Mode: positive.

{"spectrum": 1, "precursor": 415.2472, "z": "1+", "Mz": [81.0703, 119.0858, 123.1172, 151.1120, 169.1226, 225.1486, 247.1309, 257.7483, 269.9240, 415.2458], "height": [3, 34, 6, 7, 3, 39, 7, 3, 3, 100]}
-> Ranked ion formulas (unconfirmed): C25H35O5+ (65% of fragment height). Assuming C25H35O5+: assigned ions: 225.1486 C13H21O3+, 169.1226 C10H17O2+, 151.1120 C10H15O+, 123.1172 C9H15+, 119.0858 C9H11+, 81.0703 C6H9+. Elutes at 8.3 min.

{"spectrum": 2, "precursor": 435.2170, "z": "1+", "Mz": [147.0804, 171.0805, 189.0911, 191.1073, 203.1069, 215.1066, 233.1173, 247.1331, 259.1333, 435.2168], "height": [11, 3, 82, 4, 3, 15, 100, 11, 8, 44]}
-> Tentative composition C27H31O5+. Elutes at 8.1 min.
Annotated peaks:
  435.2168 = precursor
  259.1333 = C16H19O3+
  247.1331 = C15H19O3+
  233.1173 = C14H17O3+
  215.1066 = C14H15O2+
  189.0911 = C12H13O2+
  147.0804 = C10H11O+

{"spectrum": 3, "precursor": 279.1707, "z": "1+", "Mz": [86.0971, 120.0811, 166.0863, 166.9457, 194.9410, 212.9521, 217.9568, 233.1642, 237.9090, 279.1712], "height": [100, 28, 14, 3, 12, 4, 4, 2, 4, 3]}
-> Ion C15H23N2O3+, likely [M+H]+ of C15H22N2O3; structure open. A better scan would help confirm this. Elutes at 3.0 min.
Annotated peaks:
  279.1712 = precursor
  166.0863 = C9H12NO2+
  120.0811 = C8H10N+
  86.0971 = C5H12N+
Candidates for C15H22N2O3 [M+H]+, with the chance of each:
  COC(=O)C(Cc1ccccc1)NC(=O)C(N)C(C)C (0.15)
  not listed (0.85)

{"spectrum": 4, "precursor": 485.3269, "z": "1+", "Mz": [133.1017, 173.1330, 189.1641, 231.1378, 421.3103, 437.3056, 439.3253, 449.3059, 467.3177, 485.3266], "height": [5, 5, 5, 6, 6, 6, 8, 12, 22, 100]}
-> Ion C30H45O5+, likely [M+H]+ of C30H44O5; structure open. Elutes at 4.5 min.
Annotated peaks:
  485.3266 = precursor
  467.3177 = C30H43O4+
  449.3059 = C30H41O3+
  437.3056 = C29H41O3+
  421.3103 = C29H41O2+
  231.1378 = C15H19O2+
  189.1641 = C14H21+
  173.1330 = C13H17+
  133.1017 = C10H13+

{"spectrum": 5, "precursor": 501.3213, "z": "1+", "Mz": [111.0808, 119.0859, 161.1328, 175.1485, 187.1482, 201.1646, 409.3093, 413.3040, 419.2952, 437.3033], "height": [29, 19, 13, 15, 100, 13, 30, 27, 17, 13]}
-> Ion C30H45O6+, likely [M+H]+ of C30H44O6; structure open. Elutes at 6.1 min.
Annotated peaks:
  419.2952 = C29H39O2+
  201.1646 = C15H21+
  187.1482 = C14H19+
  175.1485 = C13H19+
  161.1328 = C12H17+
  119.0859 = C9H11+
  111.0808 = C7H11O+

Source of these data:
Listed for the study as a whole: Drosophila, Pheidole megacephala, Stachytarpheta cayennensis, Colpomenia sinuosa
Acquired on: Q Exactive
Extract: methanol-water (7:3)
Latitude and longitude as deposited: 21.62 N, 158.02 W
Method: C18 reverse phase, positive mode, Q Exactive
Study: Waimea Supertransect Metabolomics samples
